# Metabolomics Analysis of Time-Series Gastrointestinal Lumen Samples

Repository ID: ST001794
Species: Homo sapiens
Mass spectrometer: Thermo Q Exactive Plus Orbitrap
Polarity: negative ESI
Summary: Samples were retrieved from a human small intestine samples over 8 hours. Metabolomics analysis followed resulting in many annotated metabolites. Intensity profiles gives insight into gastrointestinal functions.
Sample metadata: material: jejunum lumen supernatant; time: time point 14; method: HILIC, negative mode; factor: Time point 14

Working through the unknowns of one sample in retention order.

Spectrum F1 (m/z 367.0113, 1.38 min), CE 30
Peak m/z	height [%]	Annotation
96.958	56	HO4S-
245.044	27	C13H9O5- (C2H2O4S lost)
287.055	100	C15H11O6- (SO3 lost)
287.093	2
367.011	69	C15H11O9S- precursor
Annotation?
Best ion formula, uncertain: C15H11O9S-.

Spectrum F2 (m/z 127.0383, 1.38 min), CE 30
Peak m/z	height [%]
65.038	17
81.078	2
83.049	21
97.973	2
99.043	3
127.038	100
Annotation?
Losses from the precursor: CO to 99.043, CO2 to 83.049. No confident formula. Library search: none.

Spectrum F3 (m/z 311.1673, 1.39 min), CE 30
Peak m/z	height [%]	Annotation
183.010	1	C8H7O3S- (C9H20 lost)
184.018	3	C8H8O3S-•
311.167	100	C17H27O3S- precursor
Best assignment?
Ion C17H27O3S-, likely [M-H]- of C17H28O3S; structure open. A better scan would help confirm this.
Possible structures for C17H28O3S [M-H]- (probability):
0.17 4-undecan-2-ylbenzenesulfonic acid, CCCCCCCCCC(C)c1ccc(S(=O)(=O)O)cc1
0.83 not listed

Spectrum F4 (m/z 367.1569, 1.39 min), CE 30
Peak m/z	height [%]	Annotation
96.958	63	HO4S-
245.045	5
287.055	19
367.157	100	C19H27O5S- precursor
What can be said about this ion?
Tentatively dehydroepiandrosterone sulfate, CC12CCC3C(CC=C4CC(OS(=O)(=O)O)CCC43C)C1CCC2=O (C19H28O5S, [M-H]-). Class: Steroids and steroid derivatives.
Possible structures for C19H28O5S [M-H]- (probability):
0.58 dehydroepiandrosterone sulfate, CC12CCC3C(CC=C4CC(OS(=O)(=O)O)CCC43C)C1CCC2=O
0.07 CC1CC2C(CC=C3CC(OS(=O)(=O)O)CCC32C)C2CCC(=O)C12
0.04 CC12CCCCC1=CCC1C2CCC2(COS(=O)(=O)O)C(=O)CCC12
0.31 not listed

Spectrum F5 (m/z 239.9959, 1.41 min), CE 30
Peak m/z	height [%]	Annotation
160.039	100	C9H6NO2- (SO3 lost)
197.988	4
239.996	24	C9H6NO5S- precursor
Identity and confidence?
Ion C9H6NO5S-, likely [M-H]- of C9H7NO5S; structure open.

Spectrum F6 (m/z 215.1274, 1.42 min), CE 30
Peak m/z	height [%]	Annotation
69.032	1
153.127	31	C10H17O- (CH2O3 lost)
175.105	1
177.829	1
197.117	34	C11H17O3- (H2O lost)
198.958	5
215.127	100	C11H19O4- precursor
Annotation?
Tentatively Undecanedioic acid, O=C(O)CCCCCCCCCC(=O)O (C11H20O4, [M-H]-). Class: Fatty Acyls.
Possible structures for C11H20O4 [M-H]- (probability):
0.60 Undecanedioic acid, O=C(O)CCCCCCCCCC(=O)O
0.40 not listed

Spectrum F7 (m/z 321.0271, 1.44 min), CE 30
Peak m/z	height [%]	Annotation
125.023	24	C6H5O3- (C5H8O6S lost)
241.070	100	C11H13O6- (SO3 lost)
321.027	16	C11H13O9S- precursor
Annotation?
Best ion formula, uncertain: C11H13O9S-.

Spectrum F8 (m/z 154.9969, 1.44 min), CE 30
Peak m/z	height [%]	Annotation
67.017	99	C4H3O- (C2O4 lost)
77.018	3
111.007	100	C5H3O3- (CO2 lost)
154.997	6	C6H3O5- precursor
Annotation?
Best ion formula, uncertain: C6H3O5-. This ion alone may not settle the call.

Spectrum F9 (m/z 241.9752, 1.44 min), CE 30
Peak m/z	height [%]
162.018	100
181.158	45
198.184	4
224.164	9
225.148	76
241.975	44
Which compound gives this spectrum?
Best ion formula, uncertain: C8H4NO6S-. The spectrum may be mixed.

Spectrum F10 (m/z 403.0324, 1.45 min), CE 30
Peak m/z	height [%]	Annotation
135.043	18	C8H7O2-
161.023	32	C9H5O3-
161.044	5	C6H9O5-
179.033	28	C9H7O4-
323.076	100	C15H15O8- (SO3 lost)
403.032	34	C15H15O11S- precursor
Identity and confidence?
Best ion formula, uncertain: C15H15O11S-.
Possible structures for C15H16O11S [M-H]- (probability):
0.07 O=C(C=Cc1ccc(O)c(O)c1)OCC(O)C1CC(OS(=O)(=O)O)C(=O)O1 (in silico)
0.03 O=C(C=Cc1ccc(O)c(O)c1)OCC(OS(=O)(=O)O)C1CC(O)C(=O)O1 (in silico)
0.90 not listed

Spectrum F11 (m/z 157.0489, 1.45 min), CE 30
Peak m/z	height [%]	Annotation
51.009	2
85.028	3
101.850	2
113.059	100	C6H9O2- (CO2 lost)
157.049	13	C7H9O4- precursor
What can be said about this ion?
Ion C7H9O4-, likely [M-H]- of C7H10O4; structure open. A better scan would help confirm this.

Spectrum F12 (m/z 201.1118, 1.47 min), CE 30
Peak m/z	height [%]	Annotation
57.033	2
99.131	2
139.111	76	C9H15O- (CH2O3 lost)
157.121	3
183.101	27	C10H15O3- (H2O lost)
201.112	100	C10H17O4- precursor
Identity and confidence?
Likely Sebacic acid, O=C(O)CCCCCCCCC(=O)O (C10H18O4, [M-H]-). Class: Fatty Acyls.
Possible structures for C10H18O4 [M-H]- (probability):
0.82 Sebacic acid, O=C(O)CCCCCCCCC(=O)O
0.18 not listed

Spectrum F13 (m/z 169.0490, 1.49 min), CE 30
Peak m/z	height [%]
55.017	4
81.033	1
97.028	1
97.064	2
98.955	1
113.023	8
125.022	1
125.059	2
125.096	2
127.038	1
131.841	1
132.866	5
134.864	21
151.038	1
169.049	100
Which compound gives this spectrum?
Ion C8H9O4-, likely [M-H]- of C8H10O4; structure open.

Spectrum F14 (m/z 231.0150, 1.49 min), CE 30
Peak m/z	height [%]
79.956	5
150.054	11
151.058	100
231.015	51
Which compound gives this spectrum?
The ion is C8H8NO5S-. What was isolated is the M+1 isotope of that ion.

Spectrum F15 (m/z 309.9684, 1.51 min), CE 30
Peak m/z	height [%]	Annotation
69.972	6
138.063	6
150.055	43	C8H8NO2- (O6S2 lost)
201.021	7
230.012	100	C8H8NO5S- (SO3 lost)
230.081	15
266.328	6
Annotation?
Ion C8H8NO8S2-, likely [M-H]- of C8H9NO8S2; structure open. A better scan would help confirm this.

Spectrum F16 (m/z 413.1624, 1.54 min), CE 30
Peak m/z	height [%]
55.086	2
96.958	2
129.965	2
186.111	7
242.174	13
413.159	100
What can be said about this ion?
Best ion formula, uncertain: C20H29O7S-. This ion alone may not settle the call.
